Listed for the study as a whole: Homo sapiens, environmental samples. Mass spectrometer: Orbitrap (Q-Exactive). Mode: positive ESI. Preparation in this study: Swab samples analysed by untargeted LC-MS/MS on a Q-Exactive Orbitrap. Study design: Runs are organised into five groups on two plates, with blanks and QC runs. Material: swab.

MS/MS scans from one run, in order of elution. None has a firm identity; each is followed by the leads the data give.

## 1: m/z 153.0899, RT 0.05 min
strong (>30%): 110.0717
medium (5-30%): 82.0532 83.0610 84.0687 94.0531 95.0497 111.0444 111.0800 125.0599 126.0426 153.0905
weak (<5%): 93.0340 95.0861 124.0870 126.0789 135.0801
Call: Likely formula C9H12O2 ([M+H]+, ion C9H13O2+).

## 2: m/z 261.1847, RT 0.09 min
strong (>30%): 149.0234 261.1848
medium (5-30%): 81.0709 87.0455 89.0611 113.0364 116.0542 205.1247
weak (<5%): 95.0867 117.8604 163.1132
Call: Best ion formula, uncertain: C17H25O2+. A better scan would help confirm this.

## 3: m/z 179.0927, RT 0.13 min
strong (>30%): 137.0822 [C6H9N4+ (loss of C2H2O)]
medium (5-30%): 95.0500 [C6H7O+ (loss of C2H4N4)] 95.0609 [C5H7N2+ (loss of C3H4N2O)] 119.0494 135.0823 138.0859 147.0440 179.0950 [precursor]
weak (<5%): 91.0556 93.0713 95.0869 105.0712 110.0726 120.0571 121.1029 137.0614 161.0600 161.0839 163.0776
Call: Best ion formula, uncertain: C8H11N4O+. A better scan would help confirm this.

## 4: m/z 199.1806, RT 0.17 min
strong (>30%): 81.0704 [C6H9+] 83.0861 [C6H11+] 95.0497 [C6H7O+] 95.0861 [C7H11+] 97.0653 [C6H9O+] 97.1016 [C7H13+] 100.0762 [C5H10NO+ (loss of C6H13N)] 114.0566 169.0501 181.0863 199.1812 [precursor]
medium (5-30%): 79.0555 85.0659 [C5H9O+] 88.0770 93.0714 99.0457 99.0816 [C6H11O+] 107.0871 109.0658 [C7H9O+ (loss of C4H14N2)] 109.1028 111.0816 111.1176 [C8H15+ (loss of C3H8N2O)] 121.0662 121.1029 135.0820 137.0979 139.0400 139.0767 140.0485 141.0556 153.0924 155.0723 163.0764 163.1503 181.1607 185.0459
Call: Best ion formula, uncertain: C11H23N2O+. This ion alone may not settle the call.

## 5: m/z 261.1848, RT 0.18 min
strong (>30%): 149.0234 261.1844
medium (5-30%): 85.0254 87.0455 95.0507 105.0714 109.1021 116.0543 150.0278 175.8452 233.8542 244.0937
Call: Best ion formula, uncertain: C17H25O2+. A better scan would help confirm this.

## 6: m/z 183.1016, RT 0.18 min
strong (>30%): 81.0705 [C6H9+] 95.0496 [C6H7O+ (loss of C4H8O2)] 95.0860 [C7H11+ (loss of C3H4O3)] 99.0444 [C5H7O2+ (loss of C5H8O)] 109.1016 [C8H13+ (loss of C2H2O3)] 123.0444 [C7H7O2+ (loss of C3H8O)] 123.0807 [C8H11O+ (loss of C2H4O2)] 125.0599 [C7H9O2+ (loss of C3H6O)] 137.0961 [C9H13O+ (loss of CH2O2)] 153.0549 [C8H9O3+ (loss of C2H6)] 165.0911 [C10H13O2+ (loss of H2O)] 170.0574
medium (5-30%): 83.0862 [C6H11+] 85.0662 93.0703 [C7H9+ (loss of C3H6O3)] 97.0652 [C6H9O+ (loss of C4H6O2)] 97.1016 [C7H13+ (loss of C3H2O3)] 99.0817 105.0712 107.0869 109.0656 [C7H9O+ (loss of C3H6O2)] 111.0816 119.0869 121.1026 127.0766 137.0611 139.1129 [C9H15O+ (loss of CO2)] 140.0484 147.0820 154.0644 155.0349 155.0703 [C8H11O3+ (loss of C2H4)] 155.1080 157.0511 169.0519 183.1035 [precursor]
Call: Likely formula C10H14O3 ([M+H]+, ion C10H15O3+).

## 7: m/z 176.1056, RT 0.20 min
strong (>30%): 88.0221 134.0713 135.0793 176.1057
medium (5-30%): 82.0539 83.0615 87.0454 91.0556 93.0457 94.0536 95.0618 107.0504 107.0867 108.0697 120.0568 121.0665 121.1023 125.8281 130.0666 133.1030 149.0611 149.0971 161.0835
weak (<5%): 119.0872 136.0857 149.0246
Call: Low-mass fragments fit 134.0713 C7H8N3+.

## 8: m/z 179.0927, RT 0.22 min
strong (>30%): 137.0822 [C6H9N4+ (loss of C2H2O)]
medium (5-30%): 81.0710 [C6H9+ (loss of C2H2N4O)] 91.0552 93.0712 95.0505 95.0609 [C5H7N2+ (loss of C3H4N2O)] 95.0869 99.0451 119.0499 121.0663 133.1025 135.0807 137.0614 138.0874 147.0441 161.0617 163.0772 179.0947 [precursor]
weak (<5%): 79.0553 107.0869 109.1022 120.0569 121.1027 125.0609
Call: Best ion formula, uncertain: C8H11N4O+. A better scan would help confirm this.

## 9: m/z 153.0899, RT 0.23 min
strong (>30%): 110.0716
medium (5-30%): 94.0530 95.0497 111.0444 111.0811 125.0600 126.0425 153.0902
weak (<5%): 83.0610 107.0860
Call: Likely formula C9H12O2 ([M+H]+, ion C9H13O2+).

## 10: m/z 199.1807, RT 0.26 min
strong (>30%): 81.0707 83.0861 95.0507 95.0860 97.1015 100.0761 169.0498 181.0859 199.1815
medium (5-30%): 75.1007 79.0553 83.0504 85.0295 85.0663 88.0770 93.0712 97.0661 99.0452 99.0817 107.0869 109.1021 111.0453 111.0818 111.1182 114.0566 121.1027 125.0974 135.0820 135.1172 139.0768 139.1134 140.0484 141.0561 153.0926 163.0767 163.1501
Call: Best ion formula, uncertain: C11H23N2O+. This ion alone may not settle the call.

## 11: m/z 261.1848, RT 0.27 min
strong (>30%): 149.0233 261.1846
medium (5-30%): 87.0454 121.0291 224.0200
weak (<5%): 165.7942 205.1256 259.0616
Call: Best ion formula, uncertain: C17H25O2+. A better scan would help confirm this.

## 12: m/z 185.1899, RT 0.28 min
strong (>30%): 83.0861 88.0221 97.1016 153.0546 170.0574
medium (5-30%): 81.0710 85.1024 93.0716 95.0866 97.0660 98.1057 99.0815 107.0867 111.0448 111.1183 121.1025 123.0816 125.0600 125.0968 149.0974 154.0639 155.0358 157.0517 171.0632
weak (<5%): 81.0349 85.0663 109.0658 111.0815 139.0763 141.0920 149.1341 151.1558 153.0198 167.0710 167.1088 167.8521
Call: Likely formula C12H24O ([M+H]+, ion C12H25O+). Some main peaks are unassigned, so the spectrum may be mixed.

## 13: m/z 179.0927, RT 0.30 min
strong (>30%): 137.0822 [C6H9N4+ (loss of C2H2O)]
medium (5-30%): 81.0712 91.0557 93.0713 95.0507 95.0619 99.0451 107.0869 119.0507 133.1030 135.0821 138.0870 147.0459 161.0615 161.0844 163.0769 179.0948 [precursor]
weak (<5%): 95.0868 97.0662 105.0346 105.0712 109.0660 109.1026 110.0729 111.0453 121.0656 121.1025 123.0818 133.0658 135.1180 137.0610 151.0768
Call: Best ion formula, uncertain: C8H11N4O+. A better scan would help confirm this.

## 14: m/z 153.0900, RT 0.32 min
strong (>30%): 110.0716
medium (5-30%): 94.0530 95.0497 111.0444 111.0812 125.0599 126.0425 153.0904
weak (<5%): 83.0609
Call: Likely formula C9H12O2 ([M+H]+, ion C9H13O2+).

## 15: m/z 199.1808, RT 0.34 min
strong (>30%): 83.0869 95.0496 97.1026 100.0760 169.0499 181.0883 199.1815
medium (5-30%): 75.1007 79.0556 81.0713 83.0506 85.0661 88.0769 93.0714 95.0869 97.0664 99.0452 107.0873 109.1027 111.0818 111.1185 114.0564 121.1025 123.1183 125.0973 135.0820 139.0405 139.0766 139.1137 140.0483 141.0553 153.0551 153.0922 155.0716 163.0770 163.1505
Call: Best ion formula, uncertain: C11H23N2O+. This ion alone may not settle the call.
